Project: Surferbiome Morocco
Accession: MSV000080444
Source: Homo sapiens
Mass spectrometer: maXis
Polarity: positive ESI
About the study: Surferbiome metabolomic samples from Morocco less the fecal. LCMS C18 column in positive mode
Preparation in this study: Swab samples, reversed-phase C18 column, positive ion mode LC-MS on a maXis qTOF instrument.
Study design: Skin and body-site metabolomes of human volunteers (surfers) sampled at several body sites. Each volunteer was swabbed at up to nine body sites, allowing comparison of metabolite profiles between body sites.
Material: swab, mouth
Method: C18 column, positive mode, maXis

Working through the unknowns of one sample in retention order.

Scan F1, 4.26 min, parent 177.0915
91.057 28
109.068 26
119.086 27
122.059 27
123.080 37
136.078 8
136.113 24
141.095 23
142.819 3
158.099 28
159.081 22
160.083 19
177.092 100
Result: Precursor loses H2O to 159.081. Best ion formula, uncertain: C9H14NaO2+. This ion alone may not settle the call.

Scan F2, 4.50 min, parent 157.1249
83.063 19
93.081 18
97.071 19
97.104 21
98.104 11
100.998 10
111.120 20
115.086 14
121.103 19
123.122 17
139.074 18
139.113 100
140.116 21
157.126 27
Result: Precursor loses 2 H2O to 121.103, CH2O2 to 111.120, C2H4O2 to 97.104. Formula candidates: C9H17O2+ (23% of fragment height).

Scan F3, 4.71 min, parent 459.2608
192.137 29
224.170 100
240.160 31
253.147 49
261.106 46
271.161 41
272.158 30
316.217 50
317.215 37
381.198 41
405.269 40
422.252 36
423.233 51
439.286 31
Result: No annotation.

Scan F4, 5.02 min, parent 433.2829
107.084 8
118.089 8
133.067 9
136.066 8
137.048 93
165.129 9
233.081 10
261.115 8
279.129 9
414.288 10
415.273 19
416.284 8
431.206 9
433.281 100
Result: Precursor loses H2O to 415.273. Fragments with one fitting formula: 118.089 C5H12NO2+.

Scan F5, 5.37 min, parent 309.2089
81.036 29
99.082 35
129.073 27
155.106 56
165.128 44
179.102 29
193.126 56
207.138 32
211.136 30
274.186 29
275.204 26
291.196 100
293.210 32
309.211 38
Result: Best ion formula, uncertain: C18H29O4+.

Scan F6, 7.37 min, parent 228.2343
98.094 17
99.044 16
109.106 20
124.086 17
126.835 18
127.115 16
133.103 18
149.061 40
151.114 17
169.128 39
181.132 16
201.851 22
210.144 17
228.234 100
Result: Not annotated.

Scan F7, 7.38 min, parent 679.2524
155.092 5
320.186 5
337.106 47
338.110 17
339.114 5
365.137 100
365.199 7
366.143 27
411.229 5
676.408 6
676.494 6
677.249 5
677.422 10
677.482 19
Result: Best ion formula, uncertain: C35H35N8O5S+. Estimated probability 0.57.
Chance of each structure for C35H34N8O5S [M+H]+: [C-]#[N+]C(=Cc1cc2c(s1)-c1ccc(N(C)CCOC(=O)NCc3ccc(COc4nc(N)nc5nc[nH]c45)cc3)cc1C2(C)C)C(=O)OC (0.29) | COC(=O)C(C#N)=Cc1cc2c(s1)-c1ccc(N(C)CCOC(=O)NCc3ccc(COc4nc(N)nc5nc[nH]c45)cc3)cc1C2(C)C (0.08) | not listed (0.63)

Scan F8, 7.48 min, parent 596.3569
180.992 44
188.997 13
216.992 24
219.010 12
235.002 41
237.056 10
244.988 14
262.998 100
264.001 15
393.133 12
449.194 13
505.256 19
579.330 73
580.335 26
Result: Precursor loses NH3 to 579.330. Best ion formula, uncertain: C28H55NO10P+. Estimated probability 0.55.

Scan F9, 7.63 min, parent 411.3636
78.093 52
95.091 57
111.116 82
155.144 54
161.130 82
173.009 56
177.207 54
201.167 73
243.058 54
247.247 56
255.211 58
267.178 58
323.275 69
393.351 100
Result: Precursor loses H2O to 393.351. Best ion formula, uncertain: C29H47O+. Much of the strong signal is not assigned to this ion.

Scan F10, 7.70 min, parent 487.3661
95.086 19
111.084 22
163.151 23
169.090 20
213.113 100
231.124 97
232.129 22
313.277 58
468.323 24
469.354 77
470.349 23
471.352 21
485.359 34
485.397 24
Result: Precursor loses H2O to 469.354. Fragments with one fitting formula: 163.151 C12H19+.

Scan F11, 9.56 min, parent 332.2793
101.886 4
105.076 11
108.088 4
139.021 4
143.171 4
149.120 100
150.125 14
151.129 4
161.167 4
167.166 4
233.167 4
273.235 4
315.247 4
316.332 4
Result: Formula candidates: C18H38NO4+ (31% of fragment height).
